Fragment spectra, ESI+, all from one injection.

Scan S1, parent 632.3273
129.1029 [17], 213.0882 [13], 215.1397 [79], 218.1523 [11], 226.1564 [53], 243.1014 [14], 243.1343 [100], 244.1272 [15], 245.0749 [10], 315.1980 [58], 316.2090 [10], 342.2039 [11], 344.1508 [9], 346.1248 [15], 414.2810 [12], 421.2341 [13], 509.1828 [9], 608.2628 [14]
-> By mass alone: 129.1029 C6H13N2O+. RT 3.1 min.

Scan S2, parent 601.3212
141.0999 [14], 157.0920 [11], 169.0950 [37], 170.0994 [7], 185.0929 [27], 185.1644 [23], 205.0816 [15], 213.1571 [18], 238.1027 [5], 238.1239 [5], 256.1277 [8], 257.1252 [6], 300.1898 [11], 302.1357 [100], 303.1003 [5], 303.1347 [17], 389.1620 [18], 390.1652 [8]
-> Peaks explained: 389.1620 C10H25N6O10+, 300.1898 C14H26N3O4+, 185.1644 C10H21N2O+, 185.0929 C8H13N2O3+. C26H45N6O10+; most likely C26H44N6O10 as [M+H]+. No structure assigned. Likely class: Polypeptides. Confidence 0.88. RT 2.3 min.

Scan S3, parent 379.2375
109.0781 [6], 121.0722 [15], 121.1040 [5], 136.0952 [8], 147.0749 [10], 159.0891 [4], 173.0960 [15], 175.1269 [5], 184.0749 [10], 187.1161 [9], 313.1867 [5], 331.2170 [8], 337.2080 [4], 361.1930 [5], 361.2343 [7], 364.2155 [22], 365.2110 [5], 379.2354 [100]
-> By mass alone: 147.0749 C5H11N2O3+, 136.0952 C5H14NO3+. RT 5.2 min.

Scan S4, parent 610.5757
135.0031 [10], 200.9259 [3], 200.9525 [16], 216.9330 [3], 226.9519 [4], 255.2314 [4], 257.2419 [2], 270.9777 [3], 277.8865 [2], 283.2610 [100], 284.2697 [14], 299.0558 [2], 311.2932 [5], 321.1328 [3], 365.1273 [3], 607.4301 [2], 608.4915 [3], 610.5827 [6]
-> Best ion formula, uncertain: C38H76NO4+. Confidence 0.82. RT 8.9 min.
Structure candidates for C38H76NO4 [M]+, most likely first: bis(2-hexadecanoyloxyethyl)-dimethylazanium, CCCCCCCCCCCCCCCC(=O)OCC[N+](C)(C)CCOC(=O)CCCCCCCCCCCCCCC 36%; something else 64%

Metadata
Source given for the study: animalia
Mass spectrometer: maXis
Preparation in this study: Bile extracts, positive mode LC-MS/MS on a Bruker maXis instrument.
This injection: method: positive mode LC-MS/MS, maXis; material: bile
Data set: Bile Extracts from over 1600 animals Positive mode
Keywords: Bile Acids, Animals, Bile Salts
Repository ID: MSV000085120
